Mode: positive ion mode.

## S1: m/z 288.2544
95.087=540
106.086=10000 C4H12NO2+
108.092=451
109.104=404
226.220=447
227.201=8062 C14H27O2+
228.203=1598
270.243=3352 C16H32NO2+
271.248=478
-> [M+H]+ of C16H33NO3; probably Lauryl diethanolamide, CCCCCCCCCCCC(=O)N(CCO)CCO or a near isomer. Elutes at 6.8 min.
Candidates for C16H33NO3 [M+H]+, with the chance of each: Lauryl diethanolamide, CCCCCCCCCCCC(=O)N(CCO)CCO 85%; not listed 15%

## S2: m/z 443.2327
323.256=570
415.201=8369 C26H27N2O3+
416.205=2238
417.210=502
443.231=10000 C28H31N2O3+ precursor
-> Ion formula probably C28H31N2O3+. Likely class: Benzopyrans. Elutes at 6.9 min.

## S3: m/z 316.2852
95.085=645 C7H11+
106.087=10000 C4H12NO2+
107.089=802
254.250=916 C16H32NO+
255.232=9136 C16H31O2+
256.234=2024
298.273=3181 C18H36NO2+
299.277=836
314.284=1094
316.282=645 C18H38NO3+ precursor
-> [M+H]+ of C18H37NO3; probably N,N-bis(2-hydroxyethyl)tetradecanamide, CCCCCCCCCCCCCC(=O)N(CCO)CCO or a near isomer. Likely class: Fatty Acyls. Elutes at 7.8 min.
Candidates for C18H37NO3 [M+H]+, with the chance of each: N,N-bis(2-hydroxyethyl)tetradecanamide, CCCCCCCCCCCCCC(=O)N(CCO)CCO 74%; not listed 26%

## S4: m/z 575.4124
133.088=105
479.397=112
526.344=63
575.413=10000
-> Composition C29H60NaO9+; not identified further. This ion alone may not settle the call. Elutes at 9.1 min.

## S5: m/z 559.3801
501.370=1566 C26H54NaO7+
502.376=446
559.381=10000 C28H56NaO9+ precursor
-> [M+Na]+ of C28H56O9; a weak lead is CCCCCCCCCCCCCCOCCOCCOCCOCCOCCOCCOCC(=O)O or something close to it. Elutes at 9.5 min.
Candidates for C28H56O9 [M+Na]+, with the chance of each: CCCCCCCCCCCCCCOCCOCCOCCOCCOCCOCCOCC(=O)O 41%; CCCCCCCCCCCCC(C)OCCOCCOCCOCCOCCOCCOCC(=O)O 5%; not listed 54%

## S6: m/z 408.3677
133.086=10000
134.091=1342
151.097=3083 C6H15O4+
155.179=604 C11H23+
177.112=4209
195.123=8584 C8H19O5+
196.123=1193
197.226=901 C14H29+
347.321=696
391.342=2607 C22H47O5+
392.345=543
-> C22H50NO5+; most likely C22H46O5 as [M+NH4]+. No structure assigned. Likely class: Organooxygen compounds. Elutes at 9.7 min.
Candidates for C22H46O5 [M+NH4]+, with the chance of each: 2-[2-[2-(2-tetradecoxyethoxy)ethoxy]ethoxy]ethanol, CCCCCCCCCCCCCCOCCOCCOCCOCCO 47%; CCCCCCCCCCC(C)CCOCCOCCOCCOCCO (in silico) 3%; not listed 50%

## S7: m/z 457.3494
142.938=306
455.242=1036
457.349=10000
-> Composition C24H50NaO6+; not identified further. This ion alone may not settle the call. Elutes at 9.9 min.

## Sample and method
Organism listed for the study: Homo sapiens
Mass spectrometer: maXis
Health: no asthma
Material: child mattress dust
Project: Mattress Dust
MassIVE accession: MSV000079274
